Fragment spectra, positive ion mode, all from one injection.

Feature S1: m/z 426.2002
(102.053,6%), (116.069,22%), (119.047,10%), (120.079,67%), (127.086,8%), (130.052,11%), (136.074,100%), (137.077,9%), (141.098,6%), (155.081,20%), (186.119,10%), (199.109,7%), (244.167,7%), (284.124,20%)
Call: [M+H]+ of C23H27N3O5; a weak lead is Phe-Tyr-Pro, NC(Cc1ccccc1)C(=O)NC(Cc1ccc(O)cc1)C(=O)N1CCCC1C(=O)O or something close to it. (p = 0.58). RT 3.2 min.
Structure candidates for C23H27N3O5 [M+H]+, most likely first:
- Phe-Tyr-Pro, NC(Cc1ccccc1)C(=O)NC(Cc1ccc(O)cc1)C(=O)N1CCCC1C(=O)O 0.58
- Tyr-Phe-Pro, NC(Cc1ccc(O)cc1)C(=O)NC(Cc1ccccc1)C(=O)N1CCCC1C(=O)O 0.09
- other 0.33
Peak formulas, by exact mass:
- 102.053 = C4H8NO2+
- 116.069 = C5H10NO2+
- 120.079 = C8H10N+
- 127.086 = C6H11N2O+
- 136.074 = C8H10NO+
- 155.081 = C7H11N2O2+
- 199.109 = C14H15O+
- 244.167 = C16H22NO+ (loss of C7H6N2O4)

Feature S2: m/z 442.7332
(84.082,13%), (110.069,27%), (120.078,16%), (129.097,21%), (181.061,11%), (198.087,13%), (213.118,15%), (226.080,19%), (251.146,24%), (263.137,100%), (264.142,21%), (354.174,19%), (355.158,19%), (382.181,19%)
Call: Fragments with one fitting formula: 84.082 C5H10N+. RT 3.2 min.

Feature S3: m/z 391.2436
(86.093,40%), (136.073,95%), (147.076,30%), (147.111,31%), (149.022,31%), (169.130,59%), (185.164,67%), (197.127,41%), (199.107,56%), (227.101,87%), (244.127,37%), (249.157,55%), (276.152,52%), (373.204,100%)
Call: Fragments with one fitting formula: 147.111 C6H15N2O2+. RT 3.1 min.

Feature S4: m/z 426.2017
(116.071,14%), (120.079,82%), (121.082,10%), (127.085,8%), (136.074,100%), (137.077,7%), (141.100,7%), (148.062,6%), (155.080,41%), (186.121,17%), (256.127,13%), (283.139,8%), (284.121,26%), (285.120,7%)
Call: [M+H]+ of C23H27N3O5; a weak lead is Phe-Tyr-Pro, NC(Cc1ccccc1)C(=O)NC(Cc1ccc(O)cc1)C(=O)N1CCCC1C(=O)O or something close to it. Class: Carboxylic acids and derivatives. (p = 0.61). RT 3.3 min.
Structure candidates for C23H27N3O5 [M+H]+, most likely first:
- Phe-Tyr-Pro, NC(Cc1ccccc1)C(=O)NC(Cc1ccc(O)cc1)C(=O)N1CCCC1C(=O)O 0.61
- Tyr-Phe-Pro, NC(Cc1ccc(O)cc1)C(=O)NC(Cc1ccccc1)C(=O)N1CCCC1C(=O)O 0.09
- other 0.30
Peak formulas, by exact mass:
- 116.071 = C5H10NO2+
- 120.079 = C8H10N+
- 127.085 = C6H11N2O+
- 136.074 = C8H10NO+
- 141.100 = C7H13N2O+
- 155.080 = C7H11N2O2+
- 186.121 = C8H16N3O2+
- 256.127 = C11H18N3O4+ (loss of C12H10O)
- 284.121 = C12H18N3O5+ (loss of C11H10)
- 285.120 = C16H17N2O3+ (loss of C7H11NO2)

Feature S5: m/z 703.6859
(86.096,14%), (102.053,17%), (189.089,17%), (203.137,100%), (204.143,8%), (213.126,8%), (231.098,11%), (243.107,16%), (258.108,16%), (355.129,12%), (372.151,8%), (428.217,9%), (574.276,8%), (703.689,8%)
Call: Fragments with one fitting formula: 102.053 C4H8NO2+, 86.096 C5H12N+. RT 3.4 min.

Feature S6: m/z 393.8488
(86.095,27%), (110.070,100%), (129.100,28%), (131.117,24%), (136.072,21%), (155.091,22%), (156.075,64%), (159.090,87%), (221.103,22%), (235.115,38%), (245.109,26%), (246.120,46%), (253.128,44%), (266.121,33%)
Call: Fragments with one fitting formula: 86.095 C5H12N+. Commonly read as 86.095 (leucine or isoleucine immonium), though other structures fit. RT 2.9 min.

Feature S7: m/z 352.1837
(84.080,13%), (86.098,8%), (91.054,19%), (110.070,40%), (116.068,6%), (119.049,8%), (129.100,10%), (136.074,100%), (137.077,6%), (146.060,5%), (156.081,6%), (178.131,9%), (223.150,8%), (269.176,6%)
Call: Ion formula probably C17H26N3O5+. This scan alone may not settle the call. (p = 0.85). RT 2.7 min.
Structure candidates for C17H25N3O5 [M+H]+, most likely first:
- CC(=O)NCCCCC(NC(=O)C(N)Cc1ccc(O)cc1)C(=O)O (in silico) 0.04
- Tyr-Val-Ala, CC(NC(=O)C(NC(=O)C(N)Cc1ccc(O)cc1)C(C)C)C(=O)O 0.04
- Tyr-Leu-Gly, CC(C)CC(NC(=O)C(N)Cc1ccc(O)cc1)C(=O)NCC(=O)O 0.04
- Tyr-Ala-Val, CC(NC(=O)C(N)Cc1ccc(O)cc1)C(=O)NC(C(=O)O)C(C)C 0.03
- Tyr-Ile-Gly, CCC(C)C(NC(=O)C(N)Cc1ccc(O)cc1)C(=O)NCC(=O)O 0.03
- other 0.82
Peak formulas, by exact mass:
- 84.080 = C5H10N+
- 91.054 = C7H7+
- 110.070 = C5H8N3+
- 116.068 = C5H10NO2+
- 119.049 = C8H7O+
- 129.100 = C6H13N2O+
- 136.074 = C8H10NO+
- 146.060 = C9H8NO+
- 156.081 = C11H10N+ (loss of C6H16N2O5)
- 178.131 = C10H16N3+ (loss of C7H10O5)

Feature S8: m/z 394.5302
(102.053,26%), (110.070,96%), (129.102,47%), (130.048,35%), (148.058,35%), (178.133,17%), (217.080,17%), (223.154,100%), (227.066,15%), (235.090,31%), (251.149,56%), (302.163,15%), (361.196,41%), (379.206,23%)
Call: Fragments with one fitting formula: 102.053 C4H8NO2+. RT 2.7 min.

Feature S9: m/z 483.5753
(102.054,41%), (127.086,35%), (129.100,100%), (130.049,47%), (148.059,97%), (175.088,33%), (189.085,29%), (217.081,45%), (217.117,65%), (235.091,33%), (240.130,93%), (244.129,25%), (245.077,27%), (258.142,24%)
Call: Fragments with one fitting formula: 130.049 C5H8NO3+, 102.054 C4H8NO2+. RT 3.1 min.

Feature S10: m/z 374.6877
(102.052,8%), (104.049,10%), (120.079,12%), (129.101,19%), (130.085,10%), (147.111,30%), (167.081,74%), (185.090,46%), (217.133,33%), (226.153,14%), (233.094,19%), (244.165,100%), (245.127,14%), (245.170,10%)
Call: Fragments with one fitting formula: 104.049 C7H6N+. RT 3.3 min.

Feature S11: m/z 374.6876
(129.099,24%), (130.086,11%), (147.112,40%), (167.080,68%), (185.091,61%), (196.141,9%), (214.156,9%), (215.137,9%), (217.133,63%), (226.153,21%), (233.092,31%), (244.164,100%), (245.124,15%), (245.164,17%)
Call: Fragments with one fitting formula: 130.086 C6H12NO2+. RT 3.3 min.

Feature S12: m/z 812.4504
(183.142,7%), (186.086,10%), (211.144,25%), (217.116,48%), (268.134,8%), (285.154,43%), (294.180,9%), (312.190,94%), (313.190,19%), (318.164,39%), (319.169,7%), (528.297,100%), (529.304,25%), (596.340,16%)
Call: Ion C36H62N9O12+, likely [M+H]+ of C36H61N9O12; structure open. (p = 0.79). RT 3.2 min.
Peak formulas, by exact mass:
- 186.086 = C7H12N3O3+
- 211.144 = C16H19+

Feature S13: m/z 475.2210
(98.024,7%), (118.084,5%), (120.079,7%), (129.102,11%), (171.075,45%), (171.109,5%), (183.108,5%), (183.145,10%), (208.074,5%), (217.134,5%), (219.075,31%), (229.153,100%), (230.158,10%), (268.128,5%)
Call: Ion C20H35N4O7S+, likely [M+H]+ of C20H34N4O7S; structure open. This scan alone may not settle the call. (p = 0.92). RT 3.4 min.
Structure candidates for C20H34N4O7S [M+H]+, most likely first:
- CCC(C)C(NC(=O)C1CCCN1C(=O)C(CCSC)NC(=O)C(N)CC(=O)O)C(=O)O (in silico) 0.08
- CSCCC(NC(=O)C(N)CC(=O)O)C(=O)N1CCCC1C(=O)NC(CC(C)C)C(=O)O (in silico) 0.03
- other 0.89
Peak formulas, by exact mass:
- 98.024 = C4H4NO2+
- 120.079 = C8H10N+
- 129.102 = C6H13N2O+
- 171.075 = C7H11N2O3+
- 183.108 = C4H15N4O4+
- 217.134 = C10H21N2OS+
- 219.075 = C11H11N2O3+
- 229.153 = C11H21N2O3+

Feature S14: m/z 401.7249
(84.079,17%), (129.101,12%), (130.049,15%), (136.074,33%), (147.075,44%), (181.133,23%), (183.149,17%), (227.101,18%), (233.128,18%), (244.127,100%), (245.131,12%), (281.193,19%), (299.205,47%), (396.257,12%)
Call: Fragments with one fitting formula: 130.049 C5H8NO3+, 84.079 C5H10N+. Commonly read as 84.079 (lysine or pipecolate immonium), though other structures fit. RT 2.9 min.

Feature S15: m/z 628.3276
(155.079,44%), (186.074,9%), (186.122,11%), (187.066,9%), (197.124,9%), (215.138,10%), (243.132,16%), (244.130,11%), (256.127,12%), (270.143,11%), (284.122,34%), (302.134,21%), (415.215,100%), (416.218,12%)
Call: Ion C27H46N7O10+, likely [M+H]+ of C27H45N7O10; structure open. This scan alone may not settle the call. (p = 0.92). RT 3.2 min.
Peak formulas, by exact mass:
- 186.074 = C8H12NO4+
- 186.122 = C8H16N3O2+
- 197.124 = C5H17N4O4+
- 215.138 = C10H19N2O3+

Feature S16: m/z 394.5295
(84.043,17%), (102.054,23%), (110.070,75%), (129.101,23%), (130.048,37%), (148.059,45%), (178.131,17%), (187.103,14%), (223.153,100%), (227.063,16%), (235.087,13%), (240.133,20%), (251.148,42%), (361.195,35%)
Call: Fragments with one fitting formula: 102.054 C4H8NO2+. RT 2.8 min.

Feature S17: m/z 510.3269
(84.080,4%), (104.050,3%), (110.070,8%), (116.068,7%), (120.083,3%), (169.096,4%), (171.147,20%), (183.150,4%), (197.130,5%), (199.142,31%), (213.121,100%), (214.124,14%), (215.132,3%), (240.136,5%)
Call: [M+H]+ of C25H43N5O6; probably CC(C)C(N)C(=O)NC(C(=O)NC(C(=O)N1CCCC1C(=O)N1CCCC1C(=O)O)C(C)C)C(C)C or a near isomer. (p = 0.74). RT 3.1 min.
Structure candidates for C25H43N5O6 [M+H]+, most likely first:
- CC(C)C(N)C(=O)NC(C(=O)NC(C(=O)N1CCCC1C(=O)N1CCCC1C(=O)O)C(C)C)C(C)C 0.74
- other 0.26
Peak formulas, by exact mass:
- 110.070 = C5H8N3+
- 171.147 = C9H19N2O+
- 197.130 = C15H17+
- 199.142 = C10H19N2O2+
- 213.121 = C10H17N2O3+
- 240.136 = C16H18NO+

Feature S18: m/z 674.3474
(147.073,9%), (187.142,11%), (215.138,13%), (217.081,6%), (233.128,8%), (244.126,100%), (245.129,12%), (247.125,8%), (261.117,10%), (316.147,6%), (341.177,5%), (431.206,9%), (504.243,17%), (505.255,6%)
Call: Ion C32H48N7O9+, likely [M+H]+ of C32H47N7O9; structure open. (p = 0.77). RT 3.0 min.
Structure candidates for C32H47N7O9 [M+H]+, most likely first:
- CC(N)C(=O)NC(C(=O)N1CCCC1C(=O)NC(Cc1ccc(O)cc1)C(=O)N1CCCC1C(=O)NC(CCC(N)=O)C(=O)O)C(C)C 0.14
- other 0.86
Peak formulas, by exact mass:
- 187.142 = C9H19N2O2+
- 215.138 = C10H19N2O3+
- 233.128 = C13H17N2O2+
- 244.126 = C10H18N3O4+
- 247.125 = C10H19N2O5+
- 261.117 = C9H17N4O5+

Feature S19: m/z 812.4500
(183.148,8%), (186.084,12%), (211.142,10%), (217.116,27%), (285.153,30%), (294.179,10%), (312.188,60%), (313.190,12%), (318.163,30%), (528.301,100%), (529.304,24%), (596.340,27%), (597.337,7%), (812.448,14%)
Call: Ion C36H62N9O12+, likely [M+H]+ of C36H61N9O12; structure open. (p = 0.80). RT 3.2 min.
Peak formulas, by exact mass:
- 183.148 = C10H19N2O+
- 211.142 = C11H19N2O2+
- 294.179 = C15H24N3O3+
- 812.448 = C36H62N9O12+ precursor

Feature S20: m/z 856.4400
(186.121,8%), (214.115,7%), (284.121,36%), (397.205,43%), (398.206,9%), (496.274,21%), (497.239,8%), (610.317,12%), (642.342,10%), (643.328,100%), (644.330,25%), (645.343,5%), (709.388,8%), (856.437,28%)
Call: Ion C37H62N9O14+, likely [M+H]+ of C37H61N9O14; structure open. (p = 0.83). RT 3.3 min.
Structure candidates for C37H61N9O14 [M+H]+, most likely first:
- CCC(C)C(NC(=O)C(CCC(=O)O)NC(=O)CNC(=O)C1CCCN1C(=O)C(NC(=O)C(N)CC(N)=O)C(C)C)C(=O)NC(C(=O)NC(CCC(=O)O)C(=O)O)C(C)C (in silico) 0.07
- CC(C)CC(NC(=O)C(CCC(=O)O)NC(=O)CNC(=O)C1CCCN1C(=O)C(NC(=O)C(N)CC(N)=O)C(C)C)C(=O)NC(C(=O)NC(CCC(=O)O)C(=O)O)C(C)C (in silico) 0.04
- other 0.89

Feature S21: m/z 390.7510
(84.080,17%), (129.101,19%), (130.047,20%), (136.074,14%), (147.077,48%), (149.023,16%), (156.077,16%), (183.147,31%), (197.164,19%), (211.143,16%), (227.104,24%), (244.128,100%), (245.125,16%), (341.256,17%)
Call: Fragments with one fitting formula: 84.080 C5H10N+. Commonly read as 84.080 (lysine or pipecolate immonium), though other structures fit. RT 3.1 min.

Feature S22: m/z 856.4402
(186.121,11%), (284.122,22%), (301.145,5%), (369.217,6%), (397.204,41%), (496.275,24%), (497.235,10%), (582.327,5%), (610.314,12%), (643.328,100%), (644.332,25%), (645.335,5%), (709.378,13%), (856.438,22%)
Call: Ion C37H62N9O14+, likely [M+H]+ of C37H61N9O14; structure open. (p = 0.82). RT 3.2 min.
Structure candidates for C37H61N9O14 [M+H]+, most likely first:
- CCC(C)C(NC(=O)C(CCC(=O)O)NC(=O)CNC(=O)C1CCCN1C(=O)C(NC(=O)C(N)CC(N)=O)C(C)C)C(=O)NC(C(=O)NC(CCC(=O)O)C(=O)O)C(C)C (in silico) 0.07
- CC(C)CC(NC(=O)C(CCC(=O)O)NC(=O)CNC(=O)C1CCCN1C(=O)C(NC(=O)C(N)CC(N)=O)C(C)C)C(=O)NC(C(=O)NC(CCC(=O)O)C(=O)O)C(C)C (in silico) 0.04
- other 0.89

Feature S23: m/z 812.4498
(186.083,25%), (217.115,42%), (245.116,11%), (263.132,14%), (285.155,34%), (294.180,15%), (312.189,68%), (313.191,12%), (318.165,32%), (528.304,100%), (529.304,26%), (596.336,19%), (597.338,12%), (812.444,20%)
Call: Ion C36H62N9O12+, likely [M+H]+ of C36H61N9O12; structure open. (p = 0.76). RT 3.1 min.

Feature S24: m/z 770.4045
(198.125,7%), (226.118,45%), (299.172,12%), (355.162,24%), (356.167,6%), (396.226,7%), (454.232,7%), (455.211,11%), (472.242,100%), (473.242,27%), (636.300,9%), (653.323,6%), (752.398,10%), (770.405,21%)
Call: Ion formula probably C33H56N9O12+. (p = 0.65). RT 3.3 min.
Peak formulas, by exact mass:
- 198.125 = C14H16N+
- 770.405 = C33H56N9O12+ precursor

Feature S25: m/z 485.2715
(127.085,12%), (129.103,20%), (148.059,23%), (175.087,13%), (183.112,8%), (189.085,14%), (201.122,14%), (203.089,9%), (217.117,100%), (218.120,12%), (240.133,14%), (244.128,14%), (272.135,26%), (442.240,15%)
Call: No confident match or formula. RT 3.1 min.

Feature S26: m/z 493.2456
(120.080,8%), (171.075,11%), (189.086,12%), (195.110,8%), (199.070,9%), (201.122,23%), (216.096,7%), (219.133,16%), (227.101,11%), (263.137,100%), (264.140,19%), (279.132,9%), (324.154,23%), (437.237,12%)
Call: Fragments with one fitting formula: 120.080 C8H10N+. RT 3.4 min.

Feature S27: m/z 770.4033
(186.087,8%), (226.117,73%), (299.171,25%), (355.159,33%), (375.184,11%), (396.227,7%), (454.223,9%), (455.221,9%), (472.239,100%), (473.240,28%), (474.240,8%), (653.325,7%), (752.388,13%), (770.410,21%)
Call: Ion formula probably C33H56N9O12+. (p = 0.65). RT 3.3 min.
Peak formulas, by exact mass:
- 226.117 = C10H16N3O3+
- 752.388 = C33H54N9O11+ (loss of H2O)

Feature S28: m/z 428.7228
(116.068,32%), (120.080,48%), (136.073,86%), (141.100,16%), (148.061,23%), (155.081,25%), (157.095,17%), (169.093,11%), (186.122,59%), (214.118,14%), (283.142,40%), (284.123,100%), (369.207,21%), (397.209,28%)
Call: Fragments with one fitting formula: 120.080 C8H10N+, 116.068 C5H10NO2+. Commonly read as 120.080 (phenylalanine immonium), though other structures fit. RT 3.3 min.

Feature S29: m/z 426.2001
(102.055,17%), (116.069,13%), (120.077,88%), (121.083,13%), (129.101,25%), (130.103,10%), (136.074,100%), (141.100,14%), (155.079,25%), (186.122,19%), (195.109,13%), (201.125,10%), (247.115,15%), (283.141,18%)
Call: [M+H]+ of C23H27N3O5; a weak lead is Phe-Tyr-Pro, NC(Cc1ccccc1)C(=O)NC(Cc1ccc(O)cc1)C(=O)N1CCCC1C(=O)O or something close to it. This scan alone may not settle the call. (p = 0.56). RT 3.2 min.
Structure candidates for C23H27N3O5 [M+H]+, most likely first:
- Phe-Tyr-Pro, NC(Cc1ccccc1)C(=O)NC(Cc1ccc(O)cc1)C(=O)N1CCCC1C(=O)O 0.56
- Tyr-Phe-Pro, NC(Cc1ccc(O)cc1)C(=O)NC(Cc1ccccc1)C(=O)N1CCCC1C(=O)O 0.08
- other 0.36
Peak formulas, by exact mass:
- 102.055 = C4H8NO2+
- 116.069 = C5H10NO2+
- 129.101 = C6H13N2O+
- 136.074 = C8H10NO+
- 141.100 = C7H13N2O+
- 155.079 = C7H11N2O2+
- 186.122 = C8H16N3O2+
- 195.109 = C10H15N2O2+
- 201.125 = C14H17O+
- 283.141 = C17H19N2O2+ (loss of C6H9NO3)

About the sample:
Organism or sample type: Mus musculus
Mass spectrometer: maXis
Preparation in this study: Fecal cultures exposed to bile acid conjugates, extracted, and analysed by LC-MS/MS on a Bruker maXis qTOF.
Material: fecal culture
Method: LC-MS maXis
Dose: 25 uM
Treatment: Tyr-conjugated bile acid
Title: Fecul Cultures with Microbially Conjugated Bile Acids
